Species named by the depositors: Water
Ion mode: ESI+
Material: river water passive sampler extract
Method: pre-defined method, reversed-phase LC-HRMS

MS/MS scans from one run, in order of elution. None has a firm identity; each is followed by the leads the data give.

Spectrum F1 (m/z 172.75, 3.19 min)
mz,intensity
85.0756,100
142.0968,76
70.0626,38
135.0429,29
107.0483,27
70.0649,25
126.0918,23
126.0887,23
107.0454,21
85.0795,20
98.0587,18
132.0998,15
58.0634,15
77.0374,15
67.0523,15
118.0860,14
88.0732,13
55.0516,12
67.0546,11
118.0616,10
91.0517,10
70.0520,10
Formula: undetermined. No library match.

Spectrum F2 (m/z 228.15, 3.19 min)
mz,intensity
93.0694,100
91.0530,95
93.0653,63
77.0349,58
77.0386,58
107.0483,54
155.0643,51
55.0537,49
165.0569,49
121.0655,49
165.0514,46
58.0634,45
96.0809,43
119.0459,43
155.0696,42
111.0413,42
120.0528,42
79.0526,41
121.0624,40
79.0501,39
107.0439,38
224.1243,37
By mass alone: 96.0809 C6H10N+, 77.0386 C6H5+. Formula: undetermined. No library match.

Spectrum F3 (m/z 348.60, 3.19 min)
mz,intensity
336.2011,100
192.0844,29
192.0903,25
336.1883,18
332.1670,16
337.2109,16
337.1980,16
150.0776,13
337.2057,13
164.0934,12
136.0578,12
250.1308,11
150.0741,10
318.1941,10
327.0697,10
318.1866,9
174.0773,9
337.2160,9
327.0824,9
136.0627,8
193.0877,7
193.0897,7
Formula: undetermined. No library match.

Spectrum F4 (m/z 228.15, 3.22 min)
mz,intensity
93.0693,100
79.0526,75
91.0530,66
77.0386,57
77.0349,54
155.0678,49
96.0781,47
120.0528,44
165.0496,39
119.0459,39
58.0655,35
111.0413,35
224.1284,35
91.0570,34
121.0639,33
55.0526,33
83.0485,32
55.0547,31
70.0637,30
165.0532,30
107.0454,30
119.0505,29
By mass alone: 77.0386 C6H5+, 58.0655 C3H8N+, 55.0547 C4H7+. Formula: undetermined. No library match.

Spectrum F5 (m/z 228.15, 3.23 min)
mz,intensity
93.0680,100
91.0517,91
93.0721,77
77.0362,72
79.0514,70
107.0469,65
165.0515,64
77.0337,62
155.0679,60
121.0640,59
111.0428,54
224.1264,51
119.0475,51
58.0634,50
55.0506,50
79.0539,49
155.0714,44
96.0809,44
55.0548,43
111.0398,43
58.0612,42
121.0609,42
By mass alone: 96.0809 C6H10N+, 79.0539 C6H7+. Formula: undetermined. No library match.

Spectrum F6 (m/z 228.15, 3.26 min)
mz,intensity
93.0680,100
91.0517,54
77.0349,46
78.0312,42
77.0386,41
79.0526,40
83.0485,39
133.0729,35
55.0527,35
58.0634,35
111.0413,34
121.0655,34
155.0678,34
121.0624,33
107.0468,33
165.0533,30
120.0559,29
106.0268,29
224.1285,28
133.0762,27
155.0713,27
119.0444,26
By mass alone: 133.0762 C8H9N2+, 120.0559 C6H6N3+, 77.0386 C6H5+. Formula: undetermined. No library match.

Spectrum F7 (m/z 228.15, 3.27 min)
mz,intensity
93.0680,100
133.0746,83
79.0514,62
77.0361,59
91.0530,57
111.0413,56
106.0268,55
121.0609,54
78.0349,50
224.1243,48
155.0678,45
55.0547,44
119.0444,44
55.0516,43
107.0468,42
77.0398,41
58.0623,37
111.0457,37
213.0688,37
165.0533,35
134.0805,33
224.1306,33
By mass alone: 55.0547 C4H7+. Formula: undetermined. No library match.

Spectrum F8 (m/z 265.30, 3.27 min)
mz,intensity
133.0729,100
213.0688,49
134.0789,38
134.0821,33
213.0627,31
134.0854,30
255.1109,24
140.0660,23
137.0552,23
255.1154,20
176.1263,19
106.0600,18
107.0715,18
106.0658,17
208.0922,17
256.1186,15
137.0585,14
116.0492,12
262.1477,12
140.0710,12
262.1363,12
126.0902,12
Formula: undetermined. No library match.

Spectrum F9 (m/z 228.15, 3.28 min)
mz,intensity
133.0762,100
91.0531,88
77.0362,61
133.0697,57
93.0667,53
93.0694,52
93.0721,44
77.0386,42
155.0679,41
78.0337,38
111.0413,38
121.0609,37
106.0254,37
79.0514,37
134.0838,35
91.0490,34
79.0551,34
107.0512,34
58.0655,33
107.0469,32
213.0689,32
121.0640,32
By mass alone: 133.0762 C8H9N2+, 78.0337 C5H4N+, 77.0386 C6H5+, 58.0655 C3H8N+. Formula: undetermined. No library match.

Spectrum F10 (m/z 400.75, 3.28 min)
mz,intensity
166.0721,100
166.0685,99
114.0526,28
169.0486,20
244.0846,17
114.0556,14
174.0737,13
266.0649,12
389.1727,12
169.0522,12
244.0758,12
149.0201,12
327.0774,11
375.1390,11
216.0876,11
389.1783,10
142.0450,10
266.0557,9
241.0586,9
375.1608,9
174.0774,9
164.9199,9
By mass alone: 174.0774 C8H8N5+, 166.0721 C6H8N5O+. Formula: undetermined. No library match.

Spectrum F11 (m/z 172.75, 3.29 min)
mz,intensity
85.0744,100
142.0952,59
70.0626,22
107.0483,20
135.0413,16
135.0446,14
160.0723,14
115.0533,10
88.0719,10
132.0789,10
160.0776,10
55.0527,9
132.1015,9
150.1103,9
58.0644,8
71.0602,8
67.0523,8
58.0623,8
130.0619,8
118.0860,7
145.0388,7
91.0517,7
Formula: undetermined. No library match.

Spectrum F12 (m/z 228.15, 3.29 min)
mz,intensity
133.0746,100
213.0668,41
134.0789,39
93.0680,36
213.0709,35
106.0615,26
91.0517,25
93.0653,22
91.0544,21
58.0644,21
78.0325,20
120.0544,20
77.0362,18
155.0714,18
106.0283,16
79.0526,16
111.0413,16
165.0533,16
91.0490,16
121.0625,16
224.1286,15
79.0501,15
By mass alone: 91.0544 C7H7+. Possible markers: 91.0544 (benzyl or tropylium). Formula: undetermined. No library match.

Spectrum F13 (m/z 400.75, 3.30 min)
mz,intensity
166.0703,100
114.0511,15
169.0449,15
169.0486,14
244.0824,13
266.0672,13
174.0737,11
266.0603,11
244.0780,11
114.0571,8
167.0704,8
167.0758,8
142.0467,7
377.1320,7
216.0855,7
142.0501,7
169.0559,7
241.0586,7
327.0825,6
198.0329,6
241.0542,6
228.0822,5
By mass alone: 167.0704 C9H11O3+, 142.0501 C6H8NO3+. Formula: undetermined. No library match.

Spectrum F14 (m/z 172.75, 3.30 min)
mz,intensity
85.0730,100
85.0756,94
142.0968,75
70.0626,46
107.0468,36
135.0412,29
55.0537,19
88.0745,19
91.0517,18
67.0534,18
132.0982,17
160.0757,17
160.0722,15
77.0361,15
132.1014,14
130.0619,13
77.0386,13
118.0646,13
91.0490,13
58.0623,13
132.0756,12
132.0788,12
Formula: undetermined. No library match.

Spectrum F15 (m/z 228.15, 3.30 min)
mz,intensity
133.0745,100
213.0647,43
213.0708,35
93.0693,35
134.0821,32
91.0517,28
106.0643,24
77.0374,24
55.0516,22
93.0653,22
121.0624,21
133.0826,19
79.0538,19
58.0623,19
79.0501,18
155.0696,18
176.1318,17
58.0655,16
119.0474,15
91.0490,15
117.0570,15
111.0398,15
By mass alone: 79.0538 C6H7+, 58.0655 C3H8N+. Formula: undetermined. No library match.

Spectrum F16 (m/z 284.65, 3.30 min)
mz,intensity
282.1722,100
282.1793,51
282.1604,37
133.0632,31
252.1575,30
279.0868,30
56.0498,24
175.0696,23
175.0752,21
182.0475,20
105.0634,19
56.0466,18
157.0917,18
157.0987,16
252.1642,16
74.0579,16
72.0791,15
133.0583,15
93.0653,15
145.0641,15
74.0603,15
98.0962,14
By mass alone: 74.0603 C3H8NO+, 56.0498 C3H6N+. Formula: undetermined. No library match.

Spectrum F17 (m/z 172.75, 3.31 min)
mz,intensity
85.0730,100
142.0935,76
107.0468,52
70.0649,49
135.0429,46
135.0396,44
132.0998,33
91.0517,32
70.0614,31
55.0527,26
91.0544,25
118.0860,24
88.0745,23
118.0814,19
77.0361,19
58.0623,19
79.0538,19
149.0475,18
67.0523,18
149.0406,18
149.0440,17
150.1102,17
Formula: undetermined. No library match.

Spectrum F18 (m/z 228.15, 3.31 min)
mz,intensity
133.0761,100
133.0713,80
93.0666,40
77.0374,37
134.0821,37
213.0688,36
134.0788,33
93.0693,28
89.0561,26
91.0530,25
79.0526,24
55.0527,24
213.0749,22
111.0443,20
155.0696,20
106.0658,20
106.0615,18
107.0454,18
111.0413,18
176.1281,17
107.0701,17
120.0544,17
By mass alone: 133.0761 C8H9N2+. Formula: undetermined. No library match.

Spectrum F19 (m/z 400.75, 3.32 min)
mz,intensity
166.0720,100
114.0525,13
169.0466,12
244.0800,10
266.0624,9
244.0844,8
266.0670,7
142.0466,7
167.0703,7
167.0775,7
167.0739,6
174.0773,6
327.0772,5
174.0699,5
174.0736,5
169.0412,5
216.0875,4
By mass alone: 174.0773 C8H8N5+, 166.0720 C6H8N5O+. Formula: undetermined. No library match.

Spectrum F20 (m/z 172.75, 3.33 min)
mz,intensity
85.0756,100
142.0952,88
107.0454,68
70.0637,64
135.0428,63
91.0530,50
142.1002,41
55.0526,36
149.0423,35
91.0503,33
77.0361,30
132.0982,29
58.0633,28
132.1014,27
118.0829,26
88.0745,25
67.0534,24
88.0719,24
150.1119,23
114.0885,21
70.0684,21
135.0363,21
Formula: undetermined. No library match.

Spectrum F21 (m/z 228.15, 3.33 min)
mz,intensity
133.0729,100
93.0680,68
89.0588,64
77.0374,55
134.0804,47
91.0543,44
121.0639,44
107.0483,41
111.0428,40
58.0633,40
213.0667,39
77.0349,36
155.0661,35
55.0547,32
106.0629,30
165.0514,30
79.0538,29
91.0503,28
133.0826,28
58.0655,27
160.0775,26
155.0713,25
By mass alone: 91.0543 C7H7+, 79.0538 C6H7+, 58.0655 C3H8N+, 55.0547 C4H7+. Possible markers: 91.0543 (benzyl or tropylium). Formula: undetermined. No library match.

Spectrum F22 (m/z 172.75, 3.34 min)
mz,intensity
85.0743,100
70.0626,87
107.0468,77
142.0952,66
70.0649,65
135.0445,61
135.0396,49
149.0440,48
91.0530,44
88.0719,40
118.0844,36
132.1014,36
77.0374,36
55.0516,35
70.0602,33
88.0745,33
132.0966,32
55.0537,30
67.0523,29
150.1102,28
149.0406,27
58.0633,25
Formula: undetermined. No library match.
